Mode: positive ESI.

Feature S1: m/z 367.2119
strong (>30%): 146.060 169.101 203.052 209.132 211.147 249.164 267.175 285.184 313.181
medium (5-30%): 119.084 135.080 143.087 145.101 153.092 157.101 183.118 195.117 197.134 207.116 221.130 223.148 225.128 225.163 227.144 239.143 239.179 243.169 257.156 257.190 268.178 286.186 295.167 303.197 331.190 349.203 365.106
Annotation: Neutral losses: 2 H2O to 331.190, 3 H2O to 313.181, CH2O2 + H2O to 303.197. Fragments with one fitting formula: 157.101 C12H13+, 145.101 C11H13+, 119.084 C9H11+. Candidate ion formulas, none certain: C21H27N4O2+, score 0.11. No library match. Observed at 0.6 min.

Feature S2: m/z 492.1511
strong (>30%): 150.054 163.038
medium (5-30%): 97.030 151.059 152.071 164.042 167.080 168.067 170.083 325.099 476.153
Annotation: Ion C23H26NO11+, likely [M+H]+ of C23H25NO11; structure open. Observed at 3.0 min.
Peak assignments: m/z 163.038 C9H7O3+ | m/z 152.071 C8H10NO2+ | m/z 150.054 C8H8NO2+

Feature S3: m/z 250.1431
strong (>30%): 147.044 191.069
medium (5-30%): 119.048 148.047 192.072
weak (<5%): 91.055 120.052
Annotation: Tentatively 4-Coumaroylcholine, C[N+](C)(C)CCOC(=O)C=Cc1ccc(O)cc1 (C14H20NO3, [M]+). Observed at 1.9 min.
Peak assignments: m/z 191.069 C11H11O3+ (loss of C3H9N) | m/z 147.044 C9H7O2+ (loss of C5H13NO) | m/z 119.048 C8H7O+ (loss of C6H13NO2)
Chance of each structure for C14H20NO3 [M]+: 4-Coumaroylcholine, C[N+](C)(C)CCOC(=O)C=Cc1ccc(O)cc1: 0.61 | none of these: 0.39

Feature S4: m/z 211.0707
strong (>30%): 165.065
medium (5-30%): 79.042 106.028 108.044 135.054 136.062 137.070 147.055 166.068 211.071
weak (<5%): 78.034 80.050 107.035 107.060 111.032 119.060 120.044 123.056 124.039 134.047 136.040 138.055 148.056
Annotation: Tentatively 2-hydroxy-3-(pyridine-3-carbonylamino)propanoic acid, O=C(NCC(O)C(=O)O)c1cccnc1 (C9H10N2O4, [M+H]+). Observed at 0.3 min.
Peak assignments: m/z 211.071 C9H11N2O4+ (precursor) | m/z 165.065 C8H9N2O2+ (loss of CH2O2) | m/z 147.055 C8H7N2O+ (loss of CH2O2 + H2O) | m/z 137.070 C7H9N2O+ (loss of C2H2O3) | m/z 135.054 C7H7N2O+ (loss of C2H4O3) | m/z 108.044 C6H6NO+ (loss of C3H5NO3) | m/z 106.028 C6H4NO+ (loss of C3H7NO3) | m/z 79.042 C5H5N+•
Chance of each structure for C9H10N2O4 [M+H]+: 2-hydroxy-3-(pyridine-3-carbonylamino)propanoic acid, O=C(NCC(O)C(=O)O)c1cccnc1: 0.67 | none of these: 0.33

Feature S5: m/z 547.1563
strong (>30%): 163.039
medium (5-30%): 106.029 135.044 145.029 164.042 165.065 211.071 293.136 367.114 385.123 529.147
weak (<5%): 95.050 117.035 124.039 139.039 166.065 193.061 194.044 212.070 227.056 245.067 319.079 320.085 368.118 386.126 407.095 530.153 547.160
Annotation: Candidate ion formulas, none certain: C17H33N4O12P2+, score 0.73. Top candidate: [M+H]+ of C17H32N4O12P2. Assuming C17H33N4O12P2+: peaks explained: 529.147 C17H31N4O11P2+, 293.136 C10H22N4O4P+, 211.071 C9H11N2O4+, 165.065 C8H9N2O2+, 106.029 C6H4NO+. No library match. Observed at 3.2 min.

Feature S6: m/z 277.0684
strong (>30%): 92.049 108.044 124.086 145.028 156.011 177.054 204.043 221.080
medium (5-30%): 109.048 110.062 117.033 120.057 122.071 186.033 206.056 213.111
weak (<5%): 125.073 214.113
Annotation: Fragments with one fitting formula: 124.086 C6H10N3+, 108.044 C6H6NO+, 92.049 C6H6N+. No formula scored well. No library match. Observed at 3.0 min.

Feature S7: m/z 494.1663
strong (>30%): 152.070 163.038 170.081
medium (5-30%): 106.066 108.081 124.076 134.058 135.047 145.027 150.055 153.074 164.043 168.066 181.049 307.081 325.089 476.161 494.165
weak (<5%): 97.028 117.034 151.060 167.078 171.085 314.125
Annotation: Fragments with one fitting formula: 170.081 C8H12NO3+, 124.076 C7H10NO+, 108.081 C7H10N+, 106.066 C7H8N+. No formula scored well. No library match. Observed at 3.0 min.

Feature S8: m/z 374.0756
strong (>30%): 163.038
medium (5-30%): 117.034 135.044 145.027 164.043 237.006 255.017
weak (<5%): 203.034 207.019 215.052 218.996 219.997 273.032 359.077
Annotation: No formula scored well. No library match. Observed at 3.1 min.

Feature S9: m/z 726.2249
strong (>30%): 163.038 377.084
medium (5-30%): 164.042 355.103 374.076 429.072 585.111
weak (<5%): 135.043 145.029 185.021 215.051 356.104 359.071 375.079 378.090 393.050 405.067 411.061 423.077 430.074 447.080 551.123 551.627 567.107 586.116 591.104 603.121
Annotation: Tentatively Chlorogenic Acid, O=C(C=Cc1ccc(O)c(O)c1)OC1CC(O)(C(=O)O)CC(O)C1O (C16H18O9, [2M+NH4]+). This ion alone may not settle the call. Observed at 2.3 min.
Peak assignments: m/z 551.123 C21H27O17+ (loss of C11H13NO) | m/z 429.072 C10H21O18+ | m/z 411.061 C10H19O17+ | m/z 377.084 C18H17O9+ | m/z 374.076 C22H14O6+• | m/z 355.103 C16H19O9+ | m/z 163.038 C9H7O3+

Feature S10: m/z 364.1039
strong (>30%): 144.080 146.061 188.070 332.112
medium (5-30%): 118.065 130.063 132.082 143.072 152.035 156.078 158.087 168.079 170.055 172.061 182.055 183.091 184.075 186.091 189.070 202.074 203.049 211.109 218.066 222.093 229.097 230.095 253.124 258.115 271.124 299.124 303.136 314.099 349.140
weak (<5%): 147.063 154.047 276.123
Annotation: Neutral losses: C6H8O6 to 188.070. Fragments with one fitting formula: 170.055 C6H8N3O3+, 144.080 C10H10N+, 118.065 C8H8N+. No formula scored well. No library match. Observed at 0.9 min.

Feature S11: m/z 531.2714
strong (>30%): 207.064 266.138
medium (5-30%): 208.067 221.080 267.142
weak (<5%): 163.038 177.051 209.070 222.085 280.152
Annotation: Candidate ion formulas, none certain: C28H39N2O8+, score 0.09. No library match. Observed at 1.0 min.

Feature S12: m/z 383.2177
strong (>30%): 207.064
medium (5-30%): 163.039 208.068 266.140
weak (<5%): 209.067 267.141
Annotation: Candidate ion formulas, none certain: C19H31N2O6+, score 0.52. Top candidate: [M+H]+ of C19H30N2O6. Assuming C19H31N2O6+: assigned ions: 207.064 C11H11O4+, 163.039 C9H7O3+. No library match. Observed at 1.0 min.

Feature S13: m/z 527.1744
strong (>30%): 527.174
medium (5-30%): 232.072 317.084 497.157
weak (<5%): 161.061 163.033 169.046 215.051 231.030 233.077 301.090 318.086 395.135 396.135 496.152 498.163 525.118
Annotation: Ion C22H32NaO13+, likely [M+Na]+ of C22H32O13; structure open. Class: Organooxygen compounds. Observed at 3.0 min.
Peak assignments: m/z 527.174 C22H32NaO13+ (precursor) | m/z 496.152 C21H29NaO12+• | m/z 395.135 C19H23O9+ (loss of C3H9NaO4) | m/z 317.084 C11H18NaO9+ | m/z 232.072 C13H12O4+• | m/z 169.046 C6H10NaO4+
Chance of each structure for C22H32O13 [M+Na]+: COc1cc(C=CCO)cc(OC)c1OC1OC(CO)C(O)C(O)C1OC1OCC(O)(CO)C1O: 0.17 | Tinosinen, COc1cc(C=CCO)cc(OC)c1OC1OC(CO)C(O)C(OC2OCC(O)(CO)C2O)C1O: 0.16 | COc1cc(C=CCO)cc(OC)c1OC1OC(CO)C(O)C(OC2OCC(O)(OC)C2O)C1O: 0.04 | none of these: 0.63

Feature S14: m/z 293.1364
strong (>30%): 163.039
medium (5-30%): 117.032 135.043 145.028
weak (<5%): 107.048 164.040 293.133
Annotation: No formula scored well. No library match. Observed at 3.2 min.

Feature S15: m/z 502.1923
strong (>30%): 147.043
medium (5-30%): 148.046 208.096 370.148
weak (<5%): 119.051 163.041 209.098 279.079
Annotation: Ion C22H32NO12+, likely [M+H]+ of C22H31NO12; structure open. Observed at 1.1 min.
Peak assignments: m/z 370.148 C17H24NO8+ (loss of C5H8O4) | m/z 208.096 C11H14NO3+ | m/z 147.043 C9H7O2+

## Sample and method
Source given for the study: food metagenome
Acquired on: maXis
Method: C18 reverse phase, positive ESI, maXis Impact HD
Extract: ethanol-water
Material: food
Study: GFOP - Food - Plate1-26;28
MassIVE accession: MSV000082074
